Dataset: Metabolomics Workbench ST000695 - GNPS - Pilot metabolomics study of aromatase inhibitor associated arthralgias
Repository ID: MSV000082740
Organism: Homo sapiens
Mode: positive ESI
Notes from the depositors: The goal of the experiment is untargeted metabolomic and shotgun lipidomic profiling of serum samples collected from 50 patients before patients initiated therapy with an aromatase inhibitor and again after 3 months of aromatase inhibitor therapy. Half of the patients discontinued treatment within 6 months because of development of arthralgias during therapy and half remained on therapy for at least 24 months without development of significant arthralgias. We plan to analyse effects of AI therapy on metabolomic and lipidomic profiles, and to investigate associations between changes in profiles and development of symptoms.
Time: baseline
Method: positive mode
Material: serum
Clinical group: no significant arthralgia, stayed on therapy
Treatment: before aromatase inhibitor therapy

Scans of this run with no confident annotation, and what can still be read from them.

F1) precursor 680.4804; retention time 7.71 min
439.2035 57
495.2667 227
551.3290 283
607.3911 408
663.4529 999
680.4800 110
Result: Likely Tris(2,4-di-tert-butylphenyl)phosphate, CC(C)(C)c1ccc(OP(=O)(Oc2ccc(C(C)(C)C)cc2C(C)(C)C)Oc2ccc(C(C)(C)C)cc2C(C)(C)C)c(C(C)(C)C)c1 or a close isomer (C42H63O4P, [M+NH4]+). Class: Organic phosphoric acids and derivatives.
Assigned peaks: 680.4800 = C42H67NO4P+ precursor; 663.4529 = C42H64O4P+ (loss of NH3); 607.3911 = C38H56O4P+ (loss of C4H11N); 551.3290 = C34H48O4P+ (loss of C8H19N); 495.2667 = C30H40O4P+ (loss of C12H27N); 439.2035 = C26H32O4P+
Chance of each structure for C42H63O4P [M+NH4]+: Tris(2,4-di-tert-butylphenyl)phosphate, CC(C)(C)c1ccc(OP(=O)(Oc2ccc(C(C)(C)C)cc2C(C)(C)C)Oc2ccc(C(C)(C)C)cc2C(C)(C)C)c(C(C)(C)C)c1: 0.36; tris(3,5-ditert-butylphenyl) phosphate, CC(C)(C)c1cc(OP(=O)(Oc2cc(C(C)(C)C)cc(C(C)(C)C)c2)Oc2cc(C(C)(C)C)cc(C(C)(C)C)c2)cc(C(C)(C)C)c1: 0.04; not listed: 0.60

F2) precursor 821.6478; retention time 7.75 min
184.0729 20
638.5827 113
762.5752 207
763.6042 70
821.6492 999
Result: Probably SM 41:2;O2, C46H91N2O6P, as [M+Na]+.
Assigned peaks: 821.6492 = C46H91N2NaO6P+ precursor; 763.6042 = C44H85NaO6P+ (loss of C2H6N2); 762.5752 = C43H82NNaO6P+ (loss of C3H9N)

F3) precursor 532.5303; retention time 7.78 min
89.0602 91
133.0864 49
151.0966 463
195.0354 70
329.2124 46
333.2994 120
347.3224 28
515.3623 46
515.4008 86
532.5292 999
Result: Ion formula probably C32H70NO4+. This scan alone may not settle the call.
Assigned peaks: 532.5292 = C32H70NO4+ precursor; 333.2994 = C19H41O4+ (loss of C13H29N); 151.0966 = C6H15O4+
Chance of each structure for C32H66O4 [M+NH4]+: 2-[2-(2-hexacosoxyethoxy)ethoxy]ethanol, CCCCCCCCCCCCCCCCCCCCCCCCCCOCCOCCOCCO: 0.23; 1-[2-[2-(2-tridecoxyethoxy)ethoxy]ethoxy]tridecane, CCCCCCCCCCCCCOCCOCCOCCOCCCCCCCCCCCCC: 0.08; not listed: 0.69
